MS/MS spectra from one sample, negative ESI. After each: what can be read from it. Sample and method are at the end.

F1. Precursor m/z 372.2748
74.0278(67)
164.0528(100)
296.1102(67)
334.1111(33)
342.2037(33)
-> Ion formula probably C20H38NO5-. Some main peaks are unassigned, so the spectrum may be mixed. The spectrum may be mixed. RT 191 s.

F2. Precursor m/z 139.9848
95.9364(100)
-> The ion is C2H6NO2S2-. This scan alone may not settle the call. Some main peaks are unassigned, so the spectrum may be mixed. RT 192 s.

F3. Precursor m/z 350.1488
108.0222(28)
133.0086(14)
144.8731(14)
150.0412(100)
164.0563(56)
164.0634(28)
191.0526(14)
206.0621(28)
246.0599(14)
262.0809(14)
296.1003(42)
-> Ion formula probably C20H20N3O3-. This scan alone may not settle the call. Some main peaks are unassigned, so the spectrum may be mixed. The spectrum may be mixed. RT 192 s.

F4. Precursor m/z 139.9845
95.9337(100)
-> Ion C2H6NO2S2-, likely [M-H]- of C2H7NO2S2; structure open. This scan alone may not settle the call. RT 193 s.
Structure candidates for C2H7NO2S2 [M-H]-, most likely first: [hydroxysulfonothioyl(methyl)amino]methane, CN(C)S(=O)(O)=S (46%); Thiotaurine, NCCS(=O)(O)=S (11%); (hydroxysulfonothioylamino)ethane, CCNS(=O)(O)=S (4%); something else (39%)

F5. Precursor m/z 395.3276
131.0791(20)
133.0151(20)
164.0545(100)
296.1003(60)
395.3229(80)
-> Ion formula probably C23H43N2O3-. Some main peaks are unassigned, so the spectrum may be mixed. The spectrum may be mixed. RT 193 s.

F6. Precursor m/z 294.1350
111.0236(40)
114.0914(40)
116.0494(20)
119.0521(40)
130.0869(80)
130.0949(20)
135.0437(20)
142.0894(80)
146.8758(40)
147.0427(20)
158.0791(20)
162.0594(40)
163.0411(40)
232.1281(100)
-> Ion formula probably C15H20NO5-. This scan alone may not settle the call. Some main peaks are unassigned, so the spectrum may be mixed. RT 194 s.

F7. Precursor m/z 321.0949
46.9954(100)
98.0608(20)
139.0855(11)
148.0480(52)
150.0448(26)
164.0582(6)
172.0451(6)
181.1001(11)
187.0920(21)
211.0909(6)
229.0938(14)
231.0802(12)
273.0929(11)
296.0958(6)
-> Likely CSCCC(NC(=O)C(CCSC)NC(C)=O)C(=O)O or a close isomer (C12H22N2O4S2, [M-H]-). RT 194 s.
Structure candidates for C12H22N2O4S2 [M-H]-, most likely first: CSCCC(NC(=O)C(CCSC)NC(C)=O)C(=O)O (71%); something else (29%)
Fragment ions: m/z 46.9954 CH3S-; m/z 98.0608 C5H8NO-; m/z 181.1001 C6H17N2O2S- (C6H4O2S lost); m/z 211.0909 C10H15N2OS- (C2H6O3S lost); m/z 231.0802 C9H15N2O3S- (C3H6OS lost)

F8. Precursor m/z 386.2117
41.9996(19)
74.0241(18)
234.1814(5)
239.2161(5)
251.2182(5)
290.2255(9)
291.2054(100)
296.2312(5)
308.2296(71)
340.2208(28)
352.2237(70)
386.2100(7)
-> Ion C18H32N3O4S-, likely [M-H]- of C18H33N3O4S; structure open. RT 194 s.
Fragment ions: m/z 74.0241 C2H4NO2-; m/z 234.1814 C10H24N3O3- (C8H8OS lost); m/z 291.2054 C17H27N2O2- (CH5NO2S lost); m/z 352.2237 C18H30N3O4- (H2S lost); m/z 386.2100 C18H32N3O4S- precursor

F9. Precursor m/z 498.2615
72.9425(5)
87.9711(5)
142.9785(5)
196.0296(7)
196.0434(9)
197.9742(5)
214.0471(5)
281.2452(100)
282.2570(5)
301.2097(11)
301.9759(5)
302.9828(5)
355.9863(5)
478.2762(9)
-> Ion formula probably C25H41NO7P-. This scan alone may not settle the call. RT 194 s.

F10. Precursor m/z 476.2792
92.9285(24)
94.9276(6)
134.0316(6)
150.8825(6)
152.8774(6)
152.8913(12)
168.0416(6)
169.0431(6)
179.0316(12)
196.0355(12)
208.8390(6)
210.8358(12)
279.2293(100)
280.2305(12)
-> Ion formula probably C23H43NO7P-. RT 195 s.

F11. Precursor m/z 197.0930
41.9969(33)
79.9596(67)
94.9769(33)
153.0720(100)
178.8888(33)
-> Ion formula probably C9H13N2O3-. Some main peaks are unassigned, so the spectrum may be mixed. RT 195 s.

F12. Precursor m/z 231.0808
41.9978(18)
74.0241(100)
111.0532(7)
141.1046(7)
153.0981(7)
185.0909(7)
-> Fragments with one fitting formula: 74.0241 C2H4NO2-. Tentative formulas, best first: C9H15N2O3S- (score 0.09, explains 49%). RT 195 s.

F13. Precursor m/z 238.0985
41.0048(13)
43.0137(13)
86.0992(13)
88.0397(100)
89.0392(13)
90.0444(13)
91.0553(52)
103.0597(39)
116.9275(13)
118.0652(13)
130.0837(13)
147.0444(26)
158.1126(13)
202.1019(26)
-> Fragments with one fitting formula: 91.0553 C7H7-, 89.0392 C7H5-. The spectrum may be mixed. RT 195 s.

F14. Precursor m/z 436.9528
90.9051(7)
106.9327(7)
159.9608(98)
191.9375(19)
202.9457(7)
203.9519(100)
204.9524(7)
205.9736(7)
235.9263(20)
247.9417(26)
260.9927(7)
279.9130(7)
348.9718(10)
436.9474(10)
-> Reads as inorganic or metal-containing ion. RT 195 s.

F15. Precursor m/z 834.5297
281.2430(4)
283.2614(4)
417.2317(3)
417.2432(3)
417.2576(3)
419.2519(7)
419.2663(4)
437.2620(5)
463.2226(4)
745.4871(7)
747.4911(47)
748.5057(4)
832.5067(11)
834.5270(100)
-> The ion is C46H77NO10P-. This scan alone may not settle the call. RT 196 s.

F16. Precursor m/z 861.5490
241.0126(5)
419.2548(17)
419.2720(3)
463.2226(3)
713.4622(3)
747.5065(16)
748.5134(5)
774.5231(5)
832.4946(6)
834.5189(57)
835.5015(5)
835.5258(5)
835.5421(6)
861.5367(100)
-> Likely the lipid PI 36:2 (C45H83O13P, [M-H]-). RT 196 s.
Fragment ions: m/z 419.2548 C21H40O6P-; m/z 463.2226 C25H36O6P-; m/z 834.5189 C43H79O13P-•

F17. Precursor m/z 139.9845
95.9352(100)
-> Ion C2H6NO2S2-, likely [M-H]- of C2H7NO2S2; structure open. This scan alone may not settle the call. RT 197 s.
Structure candidates for C2H7NO2S2 [M-H]-, most likely first: [hydroxysulfonothioyl(methyl)amino]methane, CN(C)S(=O)(O)=S (46%); Thiotaurine, NCCS(=O)(O)=S (11%); (hydroxysulfonothioylamino)ethane, CCNS(=O)(O)=S (4%); something else (39%)

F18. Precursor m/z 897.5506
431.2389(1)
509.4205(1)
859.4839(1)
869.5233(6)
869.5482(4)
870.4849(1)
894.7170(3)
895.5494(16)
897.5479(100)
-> Ion formula probably C46H83NaO13P-. This ion alone may not settle the call. RT 197 s.

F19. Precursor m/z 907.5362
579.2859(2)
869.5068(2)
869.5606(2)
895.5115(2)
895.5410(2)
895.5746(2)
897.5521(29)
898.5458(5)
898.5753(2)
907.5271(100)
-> Ion formula probably C49H80O13P-. RT 197 s.

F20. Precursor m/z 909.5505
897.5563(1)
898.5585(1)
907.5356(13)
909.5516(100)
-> Ion formula probably C49H82O13P-. This scan alone may not settle the call. RT 197 s.

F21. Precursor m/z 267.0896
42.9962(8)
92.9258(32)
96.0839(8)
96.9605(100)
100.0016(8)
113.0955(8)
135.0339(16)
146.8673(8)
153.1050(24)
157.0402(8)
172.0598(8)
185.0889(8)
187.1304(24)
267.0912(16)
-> Ion C10H19O6S-, likely [M-H]- of C10H20O6S; structure open. This scan alone may not settle the call. RT 197 s.
Fragment ions: m/z 96.9605 HO4S- (C10H18O2 lost); m/z 267.0912 C10H19O6S- precursor

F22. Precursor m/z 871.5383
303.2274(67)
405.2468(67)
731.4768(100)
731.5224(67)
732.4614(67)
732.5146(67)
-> Ion C46H80O13P-, likely [M-H]- of C46H81O13P; structure open. This scan alone may not settle the call. RT 198 s.
Fragment ions: m/z 405.2468 C20H37O8-; m/z 731.4768 C42H67O10- (C4H13O3P lost); m/z 731.5224 C40H76O9P- (C6H4O4 lost)

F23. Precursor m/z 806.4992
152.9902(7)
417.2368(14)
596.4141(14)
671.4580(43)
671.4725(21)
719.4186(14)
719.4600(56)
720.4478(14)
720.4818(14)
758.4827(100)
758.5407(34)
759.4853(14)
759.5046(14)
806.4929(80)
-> Ion formula probably C44H73NO10P-. This scan alone may not settle the call. RT 199 s.

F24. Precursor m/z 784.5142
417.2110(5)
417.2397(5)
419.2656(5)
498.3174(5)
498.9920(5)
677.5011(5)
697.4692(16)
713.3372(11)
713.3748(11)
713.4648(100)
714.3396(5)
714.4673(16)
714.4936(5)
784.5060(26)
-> Ion C42H75NO10P-, likely [M-H]- of C42H76NO10P; structure open. RT 200 s.
Fragment ions: m/z 417.2397 C21H38O6P-; m/z 498.3174 C23H49NO8P-; m/z 713.4648 C38H68NO9P-•; m/z 784.5060 C42H75NO10P- precursor

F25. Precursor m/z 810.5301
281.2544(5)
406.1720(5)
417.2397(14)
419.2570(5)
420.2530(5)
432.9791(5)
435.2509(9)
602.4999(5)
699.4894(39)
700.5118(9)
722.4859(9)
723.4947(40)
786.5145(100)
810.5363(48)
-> Ion formula probably C44H77NO10P-. RT 200 s.

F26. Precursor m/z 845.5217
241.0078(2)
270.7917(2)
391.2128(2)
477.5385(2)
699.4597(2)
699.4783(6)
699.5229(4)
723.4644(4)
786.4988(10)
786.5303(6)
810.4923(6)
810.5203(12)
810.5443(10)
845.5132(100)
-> Ion formula probably C44H78O13P-. This scan alone may not settle the call. RT 200 s.

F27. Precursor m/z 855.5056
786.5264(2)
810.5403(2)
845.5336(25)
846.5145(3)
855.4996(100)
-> Ion formula probably C45H76O13P-. This scan alone may not settle the call. RT 200 s.

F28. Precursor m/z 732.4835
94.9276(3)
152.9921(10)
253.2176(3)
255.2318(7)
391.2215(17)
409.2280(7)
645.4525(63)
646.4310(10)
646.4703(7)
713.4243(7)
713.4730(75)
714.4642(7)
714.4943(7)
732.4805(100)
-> The ion is C38H71NO10P-. RT 200 s.

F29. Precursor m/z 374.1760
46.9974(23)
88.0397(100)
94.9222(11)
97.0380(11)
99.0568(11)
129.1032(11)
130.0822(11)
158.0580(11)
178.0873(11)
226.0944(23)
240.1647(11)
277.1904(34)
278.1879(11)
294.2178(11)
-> Ion C16H28N3O5S-, likely [M-H]- of C16H29N3O5S; structure open. This scan alone may not settle the call. RT 202 s.
Structure candidates for C16H29N3O5S [M-H]-, most likely first: CSCCC(NC(C)=O)C(=O)NC(CC(C)C)C(=O)NC(C)C(=O)O (in silico) (10%); CCC(C)C(NC(=O)C(CCSC)NC(C)=O)C(=O)NC(C)C(=O)O (in silico) (3%); something else (87%)
Fragment ions: m/z 88.0397 C3H6NO2-; m/z 99.0568 C4H7N2O-; m/z 129.1032 C6H13N2O-; m/z 178.0873 C10H12NO2- (C6H16N2O3S lost); m/z 226.0944 C10H14N2O4-•; m/z 277.1904 C16H25N2O2- (H3NO3S lost); m/z 278.1879 C15H24N3O2- (CH4O3S lost); m/z 294.2178 C16H28N3O2- (SO3 lost)

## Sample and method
Organism or sample type: Homo sapiens
Instrument: ABI Sciex 6600 TripleTOF
Study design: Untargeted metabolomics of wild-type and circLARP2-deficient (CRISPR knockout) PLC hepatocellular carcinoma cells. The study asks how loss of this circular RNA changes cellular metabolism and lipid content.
Run details: genotype: circLARP2 knockout; material: Cultured cells; strain: PLC/PRF/5 (PLC) hepatocellular carcinoma cell line; chromatography: HILIC; ACQUITY UPLC BEH Amide (100 x 2.1mm,1.7um)
Data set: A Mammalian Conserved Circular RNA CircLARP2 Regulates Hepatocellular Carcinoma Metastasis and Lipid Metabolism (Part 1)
